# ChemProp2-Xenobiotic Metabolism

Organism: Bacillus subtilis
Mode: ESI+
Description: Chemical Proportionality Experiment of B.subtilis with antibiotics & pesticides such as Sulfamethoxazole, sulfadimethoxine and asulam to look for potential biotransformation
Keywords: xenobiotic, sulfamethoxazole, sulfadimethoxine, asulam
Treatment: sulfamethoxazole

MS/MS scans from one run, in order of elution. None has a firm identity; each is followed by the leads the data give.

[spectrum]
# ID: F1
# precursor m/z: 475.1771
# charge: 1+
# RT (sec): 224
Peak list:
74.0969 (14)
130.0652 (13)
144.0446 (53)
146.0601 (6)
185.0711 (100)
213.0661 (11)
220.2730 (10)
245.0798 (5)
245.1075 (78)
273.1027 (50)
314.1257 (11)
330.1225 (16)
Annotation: Small ions: 130.0652 C9H8N+, 74.0969 C4H12N+. No formula scored well. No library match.

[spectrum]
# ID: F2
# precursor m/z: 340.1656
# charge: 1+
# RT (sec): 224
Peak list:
105.0954 (3)
181.0777 (3)
199.0661 (5)
199.0867 (100) C12H11N2O+
201.1409 (3)
227.0560 (4)
227.0815 (86) C13H11N2O2+
294.1605 (24) C18H20N3O+
296.1189 (6)
340.1640 (15) C19H22N3O3+ precursor
Annotation: Tentatively Cc1nc(C(=O)NC(CC(C)C)C(=O)O)cc2c1[nH]c1ccccc12 or a related isomer (C19H21N3O3, [M+H]+). Class: Harmala alkaloids.
Structure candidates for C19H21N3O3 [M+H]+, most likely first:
30% CCC(C)C(NC(=O)c1cc2c([nH]c3ccccc32)c(C)n1)C(=O)O
30% Cc1nc(C(=O)NC(CC(C)C)C(=O)O)cc2c1[nH]c1ccccc12
40% not listed

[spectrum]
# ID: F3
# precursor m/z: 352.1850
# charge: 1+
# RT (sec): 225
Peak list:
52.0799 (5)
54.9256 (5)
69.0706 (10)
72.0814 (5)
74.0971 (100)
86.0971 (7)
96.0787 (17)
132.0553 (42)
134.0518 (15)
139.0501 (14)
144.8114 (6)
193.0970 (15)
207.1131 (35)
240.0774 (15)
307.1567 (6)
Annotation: Small ions: 139.0501 C6H7N2O2+, 86.0971 C5H12N+. No formula scored well. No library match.
